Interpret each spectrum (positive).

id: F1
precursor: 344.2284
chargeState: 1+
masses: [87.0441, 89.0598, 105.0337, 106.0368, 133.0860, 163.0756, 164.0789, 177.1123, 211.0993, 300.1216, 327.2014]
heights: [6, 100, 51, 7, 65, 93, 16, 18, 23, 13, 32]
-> Likely heptaethylene glycol, OCCOCCOCCOCCOCCOCCOCCO (C14H30O8, [M+NH4]+). Estimated probability 0.88. Retention time: 90 s.
Assigned peaks: 327.2014 = C14H31O8+; 177.1123 = C8H17O4+ (*CCOCCOCCOCCO); 163.0756 = C10H11O2+; 133.0860 = C6H13O3+ (*CCOCCOCCO); 105.0337 = C7H5O+; 89.0598 = C4H9O2+ (*CCOCCO); 87.0441 = C4H7O2+
Structure candidates for C14H30O8 [M+NH4]+, most likely first: heptaethylene glycol, OCCOCCOCCOCCOCCOCCOCCO 0.88; not listed 0.12

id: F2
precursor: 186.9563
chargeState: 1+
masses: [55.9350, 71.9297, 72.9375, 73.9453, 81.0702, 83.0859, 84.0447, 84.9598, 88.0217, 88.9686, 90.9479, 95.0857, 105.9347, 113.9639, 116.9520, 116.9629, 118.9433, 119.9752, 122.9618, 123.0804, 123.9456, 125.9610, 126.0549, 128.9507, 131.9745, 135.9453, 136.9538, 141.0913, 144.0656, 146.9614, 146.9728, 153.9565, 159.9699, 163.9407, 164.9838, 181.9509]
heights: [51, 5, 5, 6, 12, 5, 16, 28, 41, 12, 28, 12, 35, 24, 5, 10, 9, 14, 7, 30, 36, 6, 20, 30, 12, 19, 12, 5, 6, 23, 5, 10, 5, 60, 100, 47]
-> Reads as inorganic or metal-containing ion. Estimated probability 0.80. Retention time: 92 s.

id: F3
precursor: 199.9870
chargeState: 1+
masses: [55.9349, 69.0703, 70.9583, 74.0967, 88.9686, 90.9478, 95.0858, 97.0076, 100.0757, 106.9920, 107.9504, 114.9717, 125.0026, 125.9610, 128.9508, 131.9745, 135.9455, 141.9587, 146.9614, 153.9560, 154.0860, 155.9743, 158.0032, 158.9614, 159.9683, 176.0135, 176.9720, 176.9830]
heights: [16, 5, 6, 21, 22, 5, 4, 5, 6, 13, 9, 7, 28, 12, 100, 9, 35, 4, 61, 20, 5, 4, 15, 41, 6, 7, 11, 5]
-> Reads as inorganic or metal-containing ion. Estimated probability 0.80. Retention time: 92 s.

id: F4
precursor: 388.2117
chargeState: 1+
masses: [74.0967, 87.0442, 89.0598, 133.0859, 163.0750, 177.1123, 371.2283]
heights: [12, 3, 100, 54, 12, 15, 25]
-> Tentative composition C22H30NO5+. Estimated probability 0.64. Retention time: 93 s.
Assigned peaks: 163.0750 = C10H11O2+; 74.0967 = C4H12N+

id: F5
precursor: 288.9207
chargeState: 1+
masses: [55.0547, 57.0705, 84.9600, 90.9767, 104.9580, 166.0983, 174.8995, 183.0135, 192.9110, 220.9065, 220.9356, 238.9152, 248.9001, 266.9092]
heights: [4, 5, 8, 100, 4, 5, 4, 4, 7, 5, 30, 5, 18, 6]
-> Reads as inorganic or metal-containing ion. Estimated probability 0.80. Retention time: 94 s.

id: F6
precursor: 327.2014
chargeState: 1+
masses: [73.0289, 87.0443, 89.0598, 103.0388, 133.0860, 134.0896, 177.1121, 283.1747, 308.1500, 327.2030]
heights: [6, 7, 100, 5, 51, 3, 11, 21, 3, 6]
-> [M+H]+ of C14H30O8; best candidate, uncertain: heptaethylene glycol, OCCOCCOCCOCCOCCOCCOCCO. Class: Organooxygen compounds. Estimated probability 0.59. Retention time: 97 s.
Assigned peaks: 327.2030 = precursor; 283.1747 = C12H27O7+; 177.1121 = C8H17O4+; 133.0860 = C6H13O3+; 103.0388 = C4H7O3+; 89.0598 = C4H9O2+; 87.0443 = C4H7O2+; 73.0289 = C3H5O2+
Structure candidates for C14H30O8 [M+H]+, most likely first: heptaethylene glycol, OCCOCCOCCOCCOCCOCCOCCO 0.59; not listed 0.41

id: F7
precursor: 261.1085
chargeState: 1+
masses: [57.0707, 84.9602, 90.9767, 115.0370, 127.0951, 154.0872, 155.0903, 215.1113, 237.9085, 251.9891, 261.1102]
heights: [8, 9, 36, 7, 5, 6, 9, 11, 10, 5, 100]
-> Tentative composition C13H18NaO4+. This ion alone may not settle the call. Retention time: 97 s.

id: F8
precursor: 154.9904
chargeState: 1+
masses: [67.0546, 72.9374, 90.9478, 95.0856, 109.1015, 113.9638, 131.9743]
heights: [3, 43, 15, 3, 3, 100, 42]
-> Reads as inorganic or metal-containing ion. Estimated probability 0.80. Retention time: 98 s.

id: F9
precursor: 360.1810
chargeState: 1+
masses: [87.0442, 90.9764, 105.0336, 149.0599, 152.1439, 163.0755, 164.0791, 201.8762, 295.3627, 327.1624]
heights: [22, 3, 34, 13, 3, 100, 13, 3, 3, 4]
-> [M+NH4]+ of C20H22O5; best candidate, uncertain: Di(propylene glycol) dibenzoate, CC(COCC(C)OC(=O)c1ccccc1)OC(=O)c1ccccc1. Class: Benzene and substituted derivatives. Estimated probability 0.61. Retention time: 98 s.
Assigned peaks: 163.0755 = C10H11O2+; 149.0599 = C9H9O2+; 105.0336 = C7H5O+; 87.0442 = C4H7O2+
Structure candidates for C20H22O5 [M+NH4]+, most likely first: Di(propylene glycol) dibenzoate, CC(COCC(C)OC(=O)c1ccccc1)OC(=O)c1ccccc1 0.61; 2-(2-benzoyloxypropoxy)propyl benzoate, CC(COC(=O)c1ccccc1)OCC(C)OC(=O)c1ccccc1 0.14; 2-(1-benzoyloxypropan-2-yloxy)propyl benzoate, CC(COC(=O)c1ccccc1)OC(C)COC(=O)c1ccccc1 0.06; 3-(3-benzoyloxypropoxy)propyl benzoate, O=C(OCCCOCCCOC(=O)c1ccccc1)c1ccccc1 0.04; not listed 0.15

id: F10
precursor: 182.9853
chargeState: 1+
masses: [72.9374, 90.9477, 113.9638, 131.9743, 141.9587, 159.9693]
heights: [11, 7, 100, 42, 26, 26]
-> Reads as inorganic or metal-containing ion. Estimated probability 0.80. Retention time: 98 s.

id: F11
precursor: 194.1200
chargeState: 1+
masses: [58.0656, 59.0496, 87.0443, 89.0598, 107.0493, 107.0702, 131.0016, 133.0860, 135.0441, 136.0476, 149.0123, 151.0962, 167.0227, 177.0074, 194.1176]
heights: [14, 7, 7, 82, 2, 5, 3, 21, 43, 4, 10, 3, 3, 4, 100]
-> C11H16NO2+; most likely C11H15NO2 as [M+H]+. No structure assigned. Estimated probability 0.86. Retention time: 99 s.
Assigned peaks: 194.1176 = precursor; 135.0441 = C8H7O2+; 87.0443 = C4H7O2+; 59.0496 = C3H7O+; 58.0656 = C3H8N+

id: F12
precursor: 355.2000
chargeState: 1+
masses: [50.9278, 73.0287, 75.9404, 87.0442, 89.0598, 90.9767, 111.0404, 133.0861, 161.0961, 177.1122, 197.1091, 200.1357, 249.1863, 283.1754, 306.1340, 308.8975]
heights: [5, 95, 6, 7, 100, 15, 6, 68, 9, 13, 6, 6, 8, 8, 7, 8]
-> Low-mass fragments fit 89.0598 C4H9O2+, 87.0442 C4H7O2+, 73.0287 C3H5O2+. Possible markers: 89.0598 (polyethylene glycol unit). No confident formula. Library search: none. Retention time: 100 s.

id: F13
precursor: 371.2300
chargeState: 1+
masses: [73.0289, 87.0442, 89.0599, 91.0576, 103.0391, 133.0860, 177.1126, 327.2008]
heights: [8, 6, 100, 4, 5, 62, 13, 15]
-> [M+H]+ of C16H34O9; best candidate, uncertain: Octaethylene glycol, OCCOCCOCCOCCOCCOCCOCCOCCO. Estimated probability 0.65. Retention time: 100 s.
Assigned peaks: 327.2008 = C14H31O8+; 177.1126 = C8H17O4+; 133.0860 = C6H13O3+; 103.0391 = C4H7O3+; 89.0599 = C4H9O2+; 87.0442 = C4H7O2+; 73.0289 = C3H5O2+
Structure candidates for C16H34O9 [M+H]+, most likely first: Octaethylene glycol, OCCOCCOCCOCCOCCOCCOCCOCCO 0.65; not listed 0.35

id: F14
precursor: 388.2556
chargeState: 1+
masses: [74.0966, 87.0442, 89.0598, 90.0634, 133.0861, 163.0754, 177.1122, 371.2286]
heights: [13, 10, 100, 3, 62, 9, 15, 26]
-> Likely Octaethylene glycol, OCCOCCOCCOCCOCCOCCOCCOCCO (C16H34O9, [M+NH4]+). Class: Organooxygen compounds. Estimated probability 0.89. Retention time: 101 s.
Assigned peaks: 371.2286 = C16H35O9+; 177.1122 = C8H17O4+ (*CCOCCOCCOCCO); 163.0754 = C10H11O2+; 133.0861 = C6H13O3+ (*CCOCCOCCO); 89.0598 = C4H9O2+ (*CCOCCO); 87.0442 = C4H7O2+
Structure candidates for C16H34O9 [M+NH4]+, most likely first: Octaethylene glycol, OCCOCCOCCOCCOCCOCCOCCOCCO 0.89; not listed 0.11

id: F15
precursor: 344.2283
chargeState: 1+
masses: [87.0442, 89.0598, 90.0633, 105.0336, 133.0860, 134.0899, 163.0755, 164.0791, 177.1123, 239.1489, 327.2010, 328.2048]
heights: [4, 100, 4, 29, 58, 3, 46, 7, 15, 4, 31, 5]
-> Likely heptaethylene glycol, OCCOCCOCCOCCOCCOCCOCCO (C14H30O8, [M+NH4]+). Estimated probability 0.89. Retention time: 101 s.
Assigned peaks: 327.2010 = C14H31O8+; 177.1123 = C8H17O4+ (*CCOCCOCCOCCO); 163.0755 = C10H11O2+; 133.0860 = C6H13O3+ (*CCOCCOCCO); 105.0336 = C7H5O+; 89.0598 = C4H9O2+ (*CCOCCO)
Structure candidates for C14H30O8 [M+NH4]+, most likely first: heptaethylene glycol, OCCOCCOCCOCCOCCOCCOCCO 0.89; not listed 0.11

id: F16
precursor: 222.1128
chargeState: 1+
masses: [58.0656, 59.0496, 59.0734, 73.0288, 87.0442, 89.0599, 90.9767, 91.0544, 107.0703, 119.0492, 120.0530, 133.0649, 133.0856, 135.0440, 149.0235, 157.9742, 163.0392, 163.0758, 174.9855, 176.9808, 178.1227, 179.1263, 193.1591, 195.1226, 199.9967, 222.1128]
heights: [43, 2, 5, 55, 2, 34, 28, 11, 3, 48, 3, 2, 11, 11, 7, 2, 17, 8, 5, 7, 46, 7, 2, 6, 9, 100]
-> Tentative composition C12H16NO3+. Estimated probability 0.61. Retention time: 101 s.
Assigned peaks: 222.1128 = precursor; 178.1227 = C11H16NO+; 163.0758 = C10H11O2+; 163.0392 = C9H7O3+; 149.0235 = C8H5O3+; 135.0440 = C8H7O2+; 119.0492 = C8H7O+; 107.0703 = C4H11O3+; 91.0544 = C7H7+; 73.0288 = C3H5O2+; 58.0656 = C3H8N+

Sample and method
Species: Homo sapiens
Acquired on: Q Exactive
Extract: ethanol-water (9:1)
Run type: standard
Method: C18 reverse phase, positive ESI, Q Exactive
